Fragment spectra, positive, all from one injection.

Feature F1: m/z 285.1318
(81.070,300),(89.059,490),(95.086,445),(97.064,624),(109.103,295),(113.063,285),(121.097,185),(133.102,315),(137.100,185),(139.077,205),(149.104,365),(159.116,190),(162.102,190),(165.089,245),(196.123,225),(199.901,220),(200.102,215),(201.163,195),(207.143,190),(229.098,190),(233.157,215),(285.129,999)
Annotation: Low-mass fragments fit 162.102 C9H12N3+, 159.116 C12H15+, 133.102 C10H13+, 95.086 C7H11+, 89.059 C4H9O2+, 81.070 C6H9+. Possible markers: 89.059 (polyethylene glycol unit). It comes off at 165 s.

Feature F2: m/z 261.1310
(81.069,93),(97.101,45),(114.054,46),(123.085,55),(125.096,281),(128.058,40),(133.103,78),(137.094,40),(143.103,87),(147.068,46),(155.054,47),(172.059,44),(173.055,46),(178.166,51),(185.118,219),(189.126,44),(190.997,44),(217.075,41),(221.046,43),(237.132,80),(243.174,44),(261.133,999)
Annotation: Mass differences fit C6H12O6 to 81.069. Low-mass fragments fit 97.101 C7H13+. It comes off at 166 s.

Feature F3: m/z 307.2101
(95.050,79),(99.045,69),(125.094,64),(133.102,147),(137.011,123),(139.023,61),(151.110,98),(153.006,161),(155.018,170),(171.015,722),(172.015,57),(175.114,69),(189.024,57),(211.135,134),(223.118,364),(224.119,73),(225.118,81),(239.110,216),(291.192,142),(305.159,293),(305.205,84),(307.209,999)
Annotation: Low-mass fragments fit 99.045 C5H7O2+, 95.050 C6H7O+. It comes off at 166 s.

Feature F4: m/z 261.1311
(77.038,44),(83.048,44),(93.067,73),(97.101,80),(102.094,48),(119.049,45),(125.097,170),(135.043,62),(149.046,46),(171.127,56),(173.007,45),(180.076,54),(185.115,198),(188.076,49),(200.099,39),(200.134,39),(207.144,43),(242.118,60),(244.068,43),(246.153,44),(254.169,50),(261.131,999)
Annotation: Low-mass fragments fit 125.097 C8H13O+, 97.101 C7H13+, 77.038 C6H5+. It comes off at 167 s.

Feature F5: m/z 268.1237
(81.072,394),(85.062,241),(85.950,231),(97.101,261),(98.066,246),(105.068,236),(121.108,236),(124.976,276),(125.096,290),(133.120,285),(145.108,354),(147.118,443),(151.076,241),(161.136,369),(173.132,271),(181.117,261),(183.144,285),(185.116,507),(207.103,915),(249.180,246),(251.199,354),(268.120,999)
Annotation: Unassigned. It comes off at 167 s.

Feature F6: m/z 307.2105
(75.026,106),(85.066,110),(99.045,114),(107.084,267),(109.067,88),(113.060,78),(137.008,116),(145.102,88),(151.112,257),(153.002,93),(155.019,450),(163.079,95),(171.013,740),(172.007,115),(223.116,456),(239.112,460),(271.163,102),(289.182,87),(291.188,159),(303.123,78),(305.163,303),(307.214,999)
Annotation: Low-mass fragments fit 151.112 C10H15O+, 145.102 C11H13+. It comes off at 167 s.

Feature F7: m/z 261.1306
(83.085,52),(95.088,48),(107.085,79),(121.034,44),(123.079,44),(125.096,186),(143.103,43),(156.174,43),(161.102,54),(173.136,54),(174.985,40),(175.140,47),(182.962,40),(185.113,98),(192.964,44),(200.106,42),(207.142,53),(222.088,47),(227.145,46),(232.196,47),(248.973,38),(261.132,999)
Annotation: Low-mass fragments fit 83.085 C6H11+. It comes off at 167 s.

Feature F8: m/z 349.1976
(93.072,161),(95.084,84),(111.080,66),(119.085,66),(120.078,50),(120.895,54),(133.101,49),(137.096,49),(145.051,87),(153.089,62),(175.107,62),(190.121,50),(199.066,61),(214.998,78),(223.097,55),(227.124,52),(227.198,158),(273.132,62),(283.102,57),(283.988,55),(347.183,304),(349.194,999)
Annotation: Low-mass fragments fit 133.101 C10H13+. It comes off at 168 s.

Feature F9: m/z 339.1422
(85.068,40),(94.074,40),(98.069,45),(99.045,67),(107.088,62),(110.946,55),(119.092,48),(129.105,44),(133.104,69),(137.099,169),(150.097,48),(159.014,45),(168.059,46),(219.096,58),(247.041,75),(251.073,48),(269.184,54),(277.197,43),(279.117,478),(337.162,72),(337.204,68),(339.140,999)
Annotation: Best ion formula, uncertain: C15H24NaO7+. It comes off at 168 s.

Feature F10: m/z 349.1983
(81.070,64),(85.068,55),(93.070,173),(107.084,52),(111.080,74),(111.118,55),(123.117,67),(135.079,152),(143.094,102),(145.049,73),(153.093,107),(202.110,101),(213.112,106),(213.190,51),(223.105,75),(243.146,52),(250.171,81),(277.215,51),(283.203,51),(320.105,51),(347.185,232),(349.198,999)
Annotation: Low-mass fragments fit 123.117 C9H15+, 93.070 C7H9+, 81.070 C6H9+. It comes off at 168 s.

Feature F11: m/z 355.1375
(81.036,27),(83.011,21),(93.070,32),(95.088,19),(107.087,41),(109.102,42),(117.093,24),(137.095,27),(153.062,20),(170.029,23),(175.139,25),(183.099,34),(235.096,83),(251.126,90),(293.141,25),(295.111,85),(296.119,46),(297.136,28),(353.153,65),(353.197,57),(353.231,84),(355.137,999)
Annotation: Low-mass fragments fit 93.070 C7H9+. It comes off at 169 s.

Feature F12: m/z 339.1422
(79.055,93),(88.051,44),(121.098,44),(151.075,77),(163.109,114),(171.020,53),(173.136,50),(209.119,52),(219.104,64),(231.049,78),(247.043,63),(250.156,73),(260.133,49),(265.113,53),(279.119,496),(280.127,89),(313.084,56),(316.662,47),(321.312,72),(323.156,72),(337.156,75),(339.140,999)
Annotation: Best ion formula, uncertain: C15H24NaO7+. It comes off at 169 s.
Assigned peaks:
79.055: C6H7+
151.075: C9H11O2+
163.109: C9H16NaO+
279.119: C13H20NaO5+
339.140: C15H24NaO7+ precursor

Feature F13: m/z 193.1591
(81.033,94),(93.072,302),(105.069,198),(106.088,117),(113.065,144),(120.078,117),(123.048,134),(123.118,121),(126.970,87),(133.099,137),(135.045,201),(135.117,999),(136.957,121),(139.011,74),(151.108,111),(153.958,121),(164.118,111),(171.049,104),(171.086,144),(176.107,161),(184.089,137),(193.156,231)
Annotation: Likely formula C13H20O ([M+H]+, ion C13H21O+). Much of the strong signal is not assigned to this ion. It comes off at 170 s.

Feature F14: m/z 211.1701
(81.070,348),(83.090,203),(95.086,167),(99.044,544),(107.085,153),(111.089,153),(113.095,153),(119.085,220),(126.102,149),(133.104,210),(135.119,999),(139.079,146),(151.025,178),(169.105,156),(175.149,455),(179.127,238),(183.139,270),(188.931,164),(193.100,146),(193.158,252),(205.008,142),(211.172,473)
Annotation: Best ion formula, uncertain: C13H23O2+. Much of the strong signal is not assigned to this ion. It comes off at 170 s.

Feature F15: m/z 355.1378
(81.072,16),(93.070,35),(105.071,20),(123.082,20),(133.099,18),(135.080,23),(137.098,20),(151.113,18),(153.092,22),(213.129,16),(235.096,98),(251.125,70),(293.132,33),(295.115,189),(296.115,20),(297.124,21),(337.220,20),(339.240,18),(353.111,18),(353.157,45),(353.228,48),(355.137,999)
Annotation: Mass differences fit C2H4O2 to 295.115. Low-mass fragments fit 93.070 C7H9+. It comes off at 172 s.

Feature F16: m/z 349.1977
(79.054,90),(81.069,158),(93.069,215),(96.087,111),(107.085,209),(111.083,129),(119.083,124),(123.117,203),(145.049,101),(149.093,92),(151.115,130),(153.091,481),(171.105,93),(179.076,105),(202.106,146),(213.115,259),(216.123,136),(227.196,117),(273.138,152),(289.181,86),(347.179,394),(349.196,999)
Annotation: Low-mass fragments fit 123.117 C9H15+, 107.085 C8H11+, 93.069 C7H9+, 79.054 C6H7+. Candidate ion formulas, none certain: C15H29N2O7+, score 0.19. It comes off at 172 s.

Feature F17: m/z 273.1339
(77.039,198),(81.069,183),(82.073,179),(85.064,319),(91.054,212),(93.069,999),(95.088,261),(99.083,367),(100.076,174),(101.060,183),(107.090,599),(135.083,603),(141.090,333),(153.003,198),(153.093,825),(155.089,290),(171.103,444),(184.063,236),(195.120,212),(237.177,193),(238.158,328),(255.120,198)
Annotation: Best ion formula, uncertain: C13H21O6+. Much of the strong signal is not assigned to this ion. It comes off at 172 s.

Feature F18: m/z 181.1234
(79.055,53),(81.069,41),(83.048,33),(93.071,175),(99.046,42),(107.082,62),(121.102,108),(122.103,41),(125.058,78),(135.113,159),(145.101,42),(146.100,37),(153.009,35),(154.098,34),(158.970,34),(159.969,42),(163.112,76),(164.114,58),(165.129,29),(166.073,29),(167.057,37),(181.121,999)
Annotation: Mass differences fit H2O to 163.112, 2 H2O to 145.101, C2H4O2 to 121.102. Low-mass fragments fit 163.112 C11H15O+, 93.071 C7H9+, 79.055 C6H7+. It comes off at 172 s.

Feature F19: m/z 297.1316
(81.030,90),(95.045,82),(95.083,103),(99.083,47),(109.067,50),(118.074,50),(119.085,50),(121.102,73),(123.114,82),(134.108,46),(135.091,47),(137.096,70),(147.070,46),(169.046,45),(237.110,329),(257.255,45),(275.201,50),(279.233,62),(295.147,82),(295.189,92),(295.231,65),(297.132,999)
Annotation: Best ion formula, uncertain: C13H22NaO6+. It comes off at 173 s.

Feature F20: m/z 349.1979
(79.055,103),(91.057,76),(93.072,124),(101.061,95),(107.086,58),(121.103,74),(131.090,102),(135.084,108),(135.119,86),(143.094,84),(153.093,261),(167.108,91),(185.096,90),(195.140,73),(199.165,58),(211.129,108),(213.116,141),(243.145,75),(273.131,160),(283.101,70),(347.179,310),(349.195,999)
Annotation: Low-mass fragments fit 107.086 C8H11+, 79.055 C6H7+. It comes off at 173 s.

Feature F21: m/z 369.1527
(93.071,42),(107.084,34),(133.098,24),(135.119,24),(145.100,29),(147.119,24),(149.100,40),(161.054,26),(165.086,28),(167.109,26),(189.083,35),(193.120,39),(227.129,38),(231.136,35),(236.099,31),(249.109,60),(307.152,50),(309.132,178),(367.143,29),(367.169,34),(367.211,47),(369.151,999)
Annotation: Best ion formula, uncertain: C16H26NaO8+. It comes off at 174 s.

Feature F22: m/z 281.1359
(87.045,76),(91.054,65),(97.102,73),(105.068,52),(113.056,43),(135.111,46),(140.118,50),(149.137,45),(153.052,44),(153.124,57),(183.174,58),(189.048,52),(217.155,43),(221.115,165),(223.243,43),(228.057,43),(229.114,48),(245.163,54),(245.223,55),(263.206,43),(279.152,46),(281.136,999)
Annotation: Best ion formula, uncertain: C13H22NaO5+. It comes off at 174 s.

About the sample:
Mass spectrometer: maXis
Run type: blank
Method: RP C18 LC-MS/MS positive, maXis qTOF
Data set: AMG 500 antibiotics 09222016
